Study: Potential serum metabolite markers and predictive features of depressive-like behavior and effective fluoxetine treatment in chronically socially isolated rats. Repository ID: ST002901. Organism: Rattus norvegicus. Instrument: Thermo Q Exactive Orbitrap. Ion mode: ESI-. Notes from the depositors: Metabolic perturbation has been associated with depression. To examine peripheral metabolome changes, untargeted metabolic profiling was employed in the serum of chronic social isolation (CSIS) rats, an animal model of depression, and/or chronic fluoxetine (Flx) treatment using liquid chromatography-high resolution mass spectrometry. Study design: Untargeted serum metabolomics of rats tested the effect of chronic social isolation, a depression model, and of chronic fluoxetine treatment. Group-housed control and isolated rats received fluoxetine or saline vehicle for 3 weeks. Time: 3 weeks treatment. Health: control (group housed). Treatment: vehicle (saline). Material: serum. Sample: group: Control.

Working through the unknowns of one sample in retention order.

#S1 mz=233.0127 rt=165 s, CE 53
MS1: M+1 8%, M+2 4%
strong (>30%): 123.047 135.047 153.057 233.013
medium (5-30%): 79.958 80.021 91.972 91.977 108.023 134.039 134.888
Best ion formula, uncertain: C8H9O6S-. This scan alone may not settle the call.

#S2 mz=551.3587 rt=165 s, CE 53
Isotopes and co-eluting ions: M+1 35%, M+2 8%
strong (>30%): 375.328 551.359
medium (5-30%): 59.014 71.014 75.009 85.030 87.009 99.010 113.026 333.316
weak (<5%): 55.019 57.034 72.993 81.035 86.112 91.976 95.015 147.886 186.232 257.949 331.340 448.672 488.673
[M-H]- of C31H52O8; a weak lead is CCCCCCCCCCCCCCCCCCCc1cc(O)cc(OC2OC(C(=O)O)C(O)C(O)C2O)c1 or something close to it.
Candidates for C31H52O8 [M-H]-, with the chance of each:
  CCCCCCCCCCCCCCCCCCCc1cc(O)cc(OC2OC(C(=O)O)C(O)C(O)C2O)c1, p=66%
  other, p=34%
Annotated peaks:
  55.019 C3H3O-
  57.034 C3H5O-
  59.014 C2H3O2-
  71.014 C3H3O2-
  72.993 C2HO3-
  75.009 C2H3O3-
  81.035 C5H5O-
  85.030 C4H5O2-
  87.009 C3H3O3-
  95.015 C5H3O2-
  99.010 C4H3O3-
  113.026 C5H5O3-
  375.328 C25H43O2- loss of C6H8O6
  551.359 precursor

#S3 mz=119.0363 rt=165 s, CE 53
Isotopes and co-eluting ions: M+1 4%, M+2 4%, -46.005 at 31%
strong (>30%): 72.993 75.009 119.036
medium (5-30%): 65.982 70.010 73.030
Formula: undetermined. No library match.

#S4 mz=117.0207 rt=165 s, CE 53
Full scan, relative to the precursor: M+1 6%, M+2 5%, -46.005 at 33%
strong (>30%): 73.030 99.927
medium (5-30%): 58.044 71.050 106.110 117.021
Formula: undetermined. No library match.

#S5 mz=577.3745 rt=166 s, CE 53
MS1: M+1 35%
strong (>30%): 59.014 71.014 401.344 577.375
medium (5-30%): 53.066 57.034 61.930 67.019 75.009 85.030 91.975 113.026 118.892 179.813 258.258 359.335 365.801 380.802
Best ion formula, uncertain: C33H53O8-. This scan alone may not settle the call.
Annotated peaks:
  57.034 C3H5O-
  59.014 C2H3O2-
  67.019 C4H3O-
  71.014 C3H3O2-
  75.009 C2H3O3-
  85.030 C4H5O2-
  401.344 C27H45O2- loss of C6H8O6
  577.375 precursor

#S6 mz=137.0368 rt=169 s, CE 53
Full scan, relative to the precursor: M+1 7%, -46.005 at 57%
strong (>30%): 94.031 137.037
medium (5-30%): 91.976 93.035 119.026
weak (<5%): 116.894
Mass differences fit HNCO to 94.031. Formula: undetermined. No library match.

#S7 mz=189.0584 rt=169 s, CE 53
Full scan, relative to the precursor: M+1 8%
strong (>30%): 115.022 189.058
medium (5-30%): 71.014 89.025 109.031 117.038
Formula: undetermined. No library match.

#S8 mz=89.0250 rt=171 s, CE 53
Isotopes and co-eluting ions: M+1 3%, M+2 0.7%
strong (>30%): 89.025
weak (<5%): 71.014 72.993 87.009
C3H5O3-; most likely C3H6O3 as [M-H]-. No structure assigned.
Candidates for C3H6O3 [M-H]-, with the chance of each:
  Lactic acid, CC(O)C(=O)O, p=12%
  1,1-dihydroxypropan-2-one, CC(=O)C(O)O, p=8%
  Dihydroxyacetone, O=C(CO)CO, p=6%
  prop-2-ene-1,1,2-triol, C=C(O)C(O)O, p=5%
  3,3-dihydroxypropanal, O=CCC(O)O, p=4%
  other, p=65%
Annotated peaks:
  71.014 C3H3O2- loss of H2O
  72.993 C2HO3- loss of CH4
  89.025 precursor
